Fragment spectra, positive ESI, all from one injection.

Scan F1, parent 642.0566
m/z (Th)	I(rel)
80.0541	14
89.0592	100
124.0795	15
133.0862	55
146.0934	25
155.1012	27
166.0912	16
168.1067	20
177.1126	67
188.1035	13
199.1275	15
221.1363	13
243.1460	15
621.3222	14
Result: By mass alone: 89.0592 C4H9O2+. Observed at 3.3 min.

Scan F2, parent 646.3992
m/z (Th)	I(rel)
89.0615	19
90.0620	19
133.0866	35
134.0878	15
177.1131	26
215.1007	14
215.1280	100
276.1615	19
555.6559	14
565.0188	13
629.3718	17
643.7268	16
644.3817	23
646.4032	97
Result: Ion formula C29H60NO14+; adduct and structure open. This scan alone may not settle the call. Observed at 3.2 min.

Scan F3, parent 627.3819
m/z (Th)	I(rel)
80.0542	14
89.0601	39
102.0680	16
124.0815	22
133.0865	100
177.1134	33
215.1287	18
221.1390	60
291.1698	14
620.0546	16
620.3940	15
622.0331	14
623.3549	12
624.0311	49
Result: By mass alone: 89.0601 C4H9O2+. Observed at 3.2 min.

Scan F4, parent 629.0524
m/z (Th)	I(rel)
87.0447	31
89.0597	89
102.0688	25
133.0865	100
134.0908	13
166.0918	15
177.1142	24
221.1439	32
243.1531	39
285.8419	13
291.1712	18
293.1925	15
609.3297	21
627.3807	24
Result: By mass alone: 89.0597 C4H9O2+, 87.0447 C4H7O2+. Observed at 3.2 min.

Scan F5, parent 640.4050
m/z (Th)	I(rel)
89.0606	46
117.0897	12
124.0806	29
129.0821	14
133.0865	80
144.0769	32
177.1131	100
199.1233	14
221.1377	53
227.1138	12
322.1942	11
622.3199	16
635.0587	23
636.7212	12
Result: Not annotated. Observed at 3.2 min.

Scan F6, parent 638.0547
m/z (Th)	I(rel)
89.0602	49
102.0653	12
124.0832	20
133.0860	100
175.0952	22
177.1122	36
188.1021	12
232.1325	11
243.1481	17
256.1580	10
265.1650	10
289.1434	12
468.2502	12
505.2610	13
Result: By mass alone: 102.0653 C3H8N3O+, 89.0602 C4H9O2+. Observed at 3.3 min.

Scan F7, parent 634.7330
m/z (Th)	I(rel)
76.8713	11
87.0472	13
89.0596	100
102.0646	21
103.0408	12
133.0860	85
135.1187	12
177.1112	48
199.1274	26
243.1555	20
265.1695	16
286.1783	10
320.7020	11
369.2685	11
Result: By mass alone: 89.0596 C4H9O2+. Observed at 3.2 min.

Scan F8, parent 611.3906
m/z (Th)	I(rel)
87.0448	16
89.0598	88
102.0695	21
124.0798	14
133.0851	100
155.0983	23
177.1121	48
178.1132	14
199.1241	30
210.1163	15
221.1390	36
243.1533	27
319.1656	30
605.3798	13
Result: By mass alone: 89.0598 C4H9O2+, 87.0448 C4H7O2+. Observed at 3.2 min.

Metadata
Species: Homo sapiens
Instrument: maXis
Study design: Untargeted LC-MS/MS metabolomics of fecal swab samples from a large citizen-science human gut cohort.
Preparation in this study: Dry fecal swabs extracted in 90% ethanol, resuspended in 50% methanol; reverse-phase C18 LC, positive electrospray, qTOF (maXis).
Clinical group: unhealthy (not otherwise specified)
Extract: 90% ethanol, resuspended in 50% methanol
Material: feces
Study: AmericanGut3K dataset
Tags: Fecal
Repository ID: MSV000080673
